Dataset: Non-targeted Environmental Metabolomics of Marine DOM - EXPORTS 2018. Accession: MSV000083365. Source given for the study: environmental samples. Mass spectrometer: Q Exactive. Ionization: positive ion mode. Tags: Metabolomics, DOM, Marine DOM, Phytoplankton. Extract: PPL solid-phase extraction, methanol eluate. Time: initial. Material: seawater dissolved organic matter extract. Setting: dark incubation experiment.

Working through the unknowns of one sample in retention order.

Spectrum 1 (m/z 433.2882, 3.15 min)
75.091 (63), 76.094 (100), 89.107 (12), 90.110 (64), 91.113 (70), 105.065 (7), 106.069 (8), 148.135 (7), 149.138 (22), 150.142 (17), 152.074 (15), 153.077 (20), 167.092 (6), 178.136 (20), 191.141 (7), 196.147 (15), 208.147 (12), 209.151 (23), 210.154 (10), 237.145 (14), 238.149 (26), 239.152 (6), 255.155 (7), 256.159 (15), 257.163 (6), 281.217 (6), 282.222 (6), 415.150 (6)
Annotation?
Small ions: 167.092 C7H11N4O+, 153.077 C6H9N4O+. No confident formula. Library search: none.

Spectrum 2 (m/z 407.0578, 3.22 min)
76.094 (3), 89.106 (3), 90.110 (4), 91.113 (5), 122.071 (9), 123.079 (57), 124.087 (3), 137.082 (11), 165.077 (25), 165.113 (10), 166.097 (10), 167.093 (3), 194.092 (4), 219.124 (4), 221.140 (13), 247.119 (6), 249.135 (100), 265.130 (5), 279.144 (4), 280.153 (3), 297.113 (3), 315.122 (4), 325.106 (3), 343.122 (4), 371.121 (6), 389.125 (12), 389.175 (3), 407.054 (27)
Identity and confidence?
Small ions: 166.097 C8H12N3O+, 165.113 C8H13N4+, 137.082 C6H9N4+, 122.071 C6H8N3+. No confident formula. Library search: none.

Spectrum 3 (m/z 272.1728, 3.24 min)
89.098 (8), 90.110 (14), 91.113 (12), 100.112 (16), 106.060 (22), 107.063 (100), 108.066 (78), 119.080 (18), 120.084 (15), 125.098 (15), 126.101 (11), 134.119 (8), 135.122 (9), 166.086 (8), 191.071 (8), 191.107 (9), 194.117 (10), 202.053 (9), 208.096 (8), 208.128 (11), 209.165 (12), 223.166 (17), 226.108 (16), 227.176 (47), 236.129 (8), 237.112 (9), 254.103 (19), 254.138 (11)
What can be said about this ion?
Small ions: 100.112 C6H14N+. No confident formula. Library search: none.

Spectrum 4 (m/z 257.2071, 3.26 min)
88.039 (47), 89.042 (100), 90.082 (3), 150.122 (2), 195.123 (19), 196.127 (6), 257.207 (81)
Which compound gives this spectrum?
Best ion formula, uncertain: C10H29N2O5+. Another ion of the same compound would help confirm this.

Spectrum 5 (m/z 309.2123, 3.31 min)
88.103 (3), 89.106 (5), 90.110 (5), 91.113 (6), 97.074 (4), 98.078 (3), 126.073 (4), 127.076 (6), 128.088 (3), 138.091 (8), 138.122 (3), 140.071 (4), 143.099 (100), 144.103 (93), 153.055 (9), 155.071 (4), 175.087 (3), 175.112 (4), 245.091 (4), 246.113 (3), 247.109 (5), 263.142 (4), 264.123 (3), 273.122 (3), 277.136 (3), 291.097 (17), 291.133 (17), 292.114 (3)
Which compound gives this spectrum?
No confident formula. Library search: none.

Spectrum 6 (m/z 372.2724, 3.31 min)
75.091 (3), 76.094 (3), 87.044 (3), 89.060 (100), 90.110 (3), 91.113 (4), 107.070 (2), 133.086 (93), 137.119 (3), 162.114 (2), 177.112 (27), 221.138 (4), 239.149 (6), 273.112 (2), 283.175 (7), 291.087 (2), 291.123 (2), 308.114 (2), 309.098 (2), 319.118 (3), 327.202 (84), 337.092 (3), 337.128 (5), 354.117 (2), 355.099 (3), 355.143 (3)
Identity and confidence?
Small ions: 133.086 C6H13O3+, 89.060 C4H9O2+. Possible markers: 133.086 (polyethylene glycol unit), 89.060 (polyethylene glycol unit). No confident formula. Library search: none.

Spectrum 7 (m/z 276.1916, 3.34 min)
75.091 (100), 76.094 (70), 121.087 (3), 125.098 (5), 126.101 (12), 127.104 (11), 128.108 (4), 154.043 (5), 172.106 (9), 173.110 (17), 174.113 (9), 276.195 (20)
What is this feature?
Ion formula C12H26N3O4+; adduct and structure open. Another ion of the same compound would help confirm this.

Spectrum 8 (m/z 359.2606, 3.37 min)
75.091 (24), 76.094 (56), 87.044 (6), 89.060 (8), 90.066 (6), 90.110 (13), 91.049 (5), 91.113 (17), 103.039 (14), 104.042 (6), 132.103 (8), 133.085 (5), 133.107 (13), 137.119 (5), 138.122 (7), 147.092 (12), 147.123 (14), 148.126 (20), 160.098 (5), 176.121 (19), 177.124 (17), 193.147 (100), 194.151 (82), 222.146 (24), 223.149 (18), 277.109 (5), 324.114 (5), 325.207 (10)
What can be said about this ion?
Small ions: 147.092 C9H11N2+, 103.039 C4H7O3+, 89.060 C4H9O2+, 87.044 C4H7O2+. No confident formula. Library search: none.

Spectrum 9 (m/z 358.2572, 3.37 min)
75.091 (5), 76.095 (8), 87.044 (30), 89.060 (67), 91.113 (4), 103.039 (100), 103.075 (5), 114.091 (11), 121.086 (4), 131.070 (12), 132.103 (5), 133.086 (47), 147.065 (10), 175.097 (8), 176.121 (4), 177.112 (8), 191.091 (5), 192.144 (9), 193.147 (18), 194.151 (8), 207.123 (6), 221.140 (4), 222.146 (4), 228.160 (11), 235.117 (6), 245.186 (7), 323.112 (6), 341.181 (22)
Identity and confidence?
Small ions: 147.065 C6H11O4+, 133.086 C6H13O3+, 131.070 C6H11O3+, 114.091 C6H12NO+, 103.039 C4H7O3+, 89.060 C4H9O2+, 87.044 C4H7O2+. Possible markers: 133.086 (polyethylene glycol unit), 89.060 (polyethylene glycol unit). No confident formula. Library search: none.

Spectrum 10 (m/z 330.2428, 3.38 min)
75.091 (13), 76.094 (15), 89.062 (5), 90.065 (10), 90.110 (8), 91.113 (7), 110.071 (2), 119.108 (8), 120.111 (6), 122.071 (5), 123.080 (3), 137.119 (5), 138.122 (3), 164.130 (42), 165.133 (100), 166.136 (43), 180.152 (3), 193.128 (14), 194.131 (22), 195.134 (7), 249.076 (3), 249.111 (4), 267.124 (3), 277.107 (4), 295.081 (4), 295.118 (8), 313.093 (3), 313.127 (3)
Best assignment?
Best ion formula, uncertain: C21H32NO2+. Some main peaks are unassigned, so the spectrum may be mixed.

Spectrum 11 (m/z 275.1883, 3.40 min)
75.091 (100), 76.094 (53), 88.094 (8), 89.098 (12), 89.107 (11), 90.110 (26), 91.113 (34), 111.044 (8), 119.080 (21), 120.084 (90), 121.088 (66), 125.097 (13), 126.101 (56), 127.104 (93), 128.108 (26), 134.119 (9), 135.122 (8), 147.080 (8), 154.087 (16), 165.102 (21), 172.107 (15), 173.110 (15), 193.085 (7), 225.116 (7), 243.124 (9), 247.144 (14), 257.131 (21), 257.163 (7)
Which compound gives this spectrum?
Small ions: 165.102 C9H13N2O+. No confident formula. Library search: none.

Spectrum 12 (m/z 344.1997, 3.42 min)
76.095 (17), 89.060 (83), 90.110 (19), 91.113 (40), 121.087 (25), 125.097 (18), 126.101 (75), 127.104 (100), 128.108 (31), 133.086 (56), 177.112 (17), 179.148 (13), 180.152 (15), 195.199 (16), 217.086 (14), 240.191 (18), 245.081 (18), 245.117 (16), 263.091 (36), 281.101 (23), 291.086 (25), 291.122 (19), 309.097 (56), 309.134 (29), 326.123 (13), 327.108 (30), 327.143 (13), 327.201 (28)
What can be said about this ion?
Small ions: 133.086 C6H13O3+, 89.060 C4H9O2+. Possible markers: 133.086 (polyethylene glycol unit), 89.060 (polyethylene glycol unit). No confident formula. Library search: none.

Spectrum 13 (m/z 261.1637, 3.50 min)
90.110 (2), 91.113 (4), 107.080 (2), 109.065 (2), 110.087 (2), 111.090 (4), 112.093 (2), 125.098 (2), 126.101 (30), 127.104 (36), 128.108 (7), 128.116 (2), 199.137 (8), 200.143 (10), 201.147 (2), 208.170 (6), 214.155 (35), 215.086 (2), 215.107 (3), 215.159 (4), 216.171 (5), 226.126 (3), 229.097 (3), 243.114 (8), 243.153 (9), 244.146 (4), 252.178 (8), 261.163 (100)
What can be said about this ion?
Mass differences fit H2O to 243.153. No confident formula. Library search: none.

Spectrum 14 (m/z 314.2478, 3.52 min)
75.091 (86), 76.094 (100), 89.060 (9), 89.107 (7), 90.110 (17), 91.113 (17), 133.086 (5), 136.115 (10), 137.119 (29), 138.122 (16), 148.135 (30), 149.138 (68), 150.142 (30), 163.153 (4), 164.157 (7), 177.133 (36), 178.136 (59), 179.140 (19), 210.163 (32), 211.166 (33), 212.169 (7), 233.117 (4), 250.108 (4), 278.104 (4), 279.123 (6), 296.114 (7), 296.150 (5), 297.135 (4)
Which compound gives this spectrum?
Small ions: 89.060 C4H9O2+. No confident formula. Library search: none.

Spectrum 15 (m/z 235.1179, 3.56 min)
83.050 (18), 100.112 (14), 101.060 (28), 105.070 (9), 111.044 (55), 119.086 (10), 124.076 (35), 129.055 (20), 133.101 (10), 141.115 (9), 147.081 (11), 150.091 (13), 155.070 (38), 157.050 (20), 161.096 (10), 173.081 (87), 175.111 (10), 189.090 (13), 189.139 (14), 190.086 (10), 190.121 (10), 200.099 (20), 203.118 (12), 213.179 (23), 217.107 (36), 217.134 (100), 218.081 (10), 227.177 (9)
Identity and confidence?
Ion C10H19O6+, likely [M+H]+ of C10H18O6; structure open. Confidence 0.96.
Fragment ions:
83.050 C5H7O+ loss of C5H12O5
101.060 C5H9O2+ loss of C5H10O4
105.070 C8H9+ loss of C2H10O6
111.044 C6H7O2+ loss of C4H12O4
119.086 C9H11+ loss of CH8O6
129.055 C6H9O3+ loss of C4H10O3
155.070 C8H11O3+ loss of C2H8O3
157.050 C7H9O4+ loss of C3H10O2
173.081 C8H13O4+ loss of C2H6O2
217.107 C10H17O5+ loss of H2O
Possible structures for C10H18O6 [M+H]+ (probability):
0.10 6-[2-(2-hydroxyethoxy)ethoxy]-6-oxohexanoic acid, O=C(O)CCCCC(=O)OCCOCCO
0.04 bis(2-hydroxyethyl) hexanedioate, O=C(CCCCC(=O)OCCO)OCCO
0.86 none of these

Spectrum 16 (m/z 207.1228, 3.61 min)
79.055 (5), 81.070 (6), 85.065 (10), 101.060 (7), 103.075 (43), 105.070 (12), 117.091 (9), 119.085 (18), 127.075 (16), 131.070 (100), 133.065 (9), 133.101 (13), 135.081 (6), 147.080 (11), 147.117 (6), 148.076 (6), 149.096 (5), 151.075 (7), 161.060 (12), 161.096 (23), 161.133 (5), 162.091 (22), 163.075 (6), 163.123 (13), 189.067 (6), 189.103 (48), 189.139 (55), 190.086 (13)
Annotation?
Small ions: 163.123 C10H15N2+, 162.091 C10H12NO+, 131.070 C6H11O3+, 117.091 C6H13O2+, 103.075 C5H11O2+, 101.060 C5H9O2+, 85.065 C5H9O+. No confident formula. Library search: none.

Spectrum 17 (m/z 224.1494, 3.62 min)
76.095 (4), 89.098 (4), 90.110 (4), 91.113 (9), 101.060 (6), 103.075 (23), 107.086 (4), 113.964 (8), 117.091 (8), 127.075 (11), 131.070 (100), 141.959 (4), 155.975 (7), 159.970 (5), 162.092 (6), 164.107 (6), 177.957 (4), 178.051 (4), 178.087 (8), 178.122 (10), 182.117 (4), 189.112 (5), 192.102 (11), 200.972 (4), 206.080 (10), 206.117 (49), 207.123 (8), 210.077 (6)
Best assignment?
Best ion formula, uncertain: C9H22NO5+. Another ion of the same compound would help confirm this. Confidence 0.76.
Fragment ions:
101.060 C5H9O2+ loss of C4H13NO3
103.075 C5H11O2+ loss of C4H11NO3
117.091 C6H13O2+ loss of C3H9NO3
127.075 C7H11O2+ loss of C2H11NO3
131.070 C6H11O3+ loss of C3H11NO2
189.112 C9H17O4+ loss of H2O + NH3

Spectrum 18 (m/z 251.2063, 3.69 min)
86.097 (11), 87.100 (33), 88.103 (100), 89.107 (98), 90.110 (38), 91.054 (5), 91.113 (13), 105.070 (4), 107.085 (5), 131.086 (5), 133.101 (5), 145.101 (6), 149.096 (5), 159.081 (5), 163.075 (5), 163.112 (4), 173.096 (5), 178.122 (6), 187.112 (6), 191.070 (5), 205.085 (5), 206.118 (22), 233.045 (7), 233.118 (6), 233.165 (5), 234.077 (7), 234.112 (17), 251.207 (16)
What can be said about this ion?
Small ions: 86.097 C5H12N+. No confident formula. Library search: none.

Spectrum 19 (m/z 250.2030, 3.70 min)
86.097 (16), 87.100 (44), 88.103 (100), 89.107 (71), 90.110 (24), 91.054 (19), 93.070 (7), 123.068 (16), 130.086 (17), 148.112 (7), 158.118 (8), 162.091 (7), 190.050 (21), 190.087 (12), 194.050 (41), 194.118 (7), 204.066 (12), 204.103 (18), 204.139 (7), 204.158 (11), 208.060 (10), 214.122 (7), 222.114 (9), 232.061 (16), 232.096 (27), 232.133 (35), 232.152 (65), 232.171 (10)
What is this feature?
Small ions: 86.097 C5H12N+. Possible markers: 86.097 (leucine or isoleucine immonium). No confident formula. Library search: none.
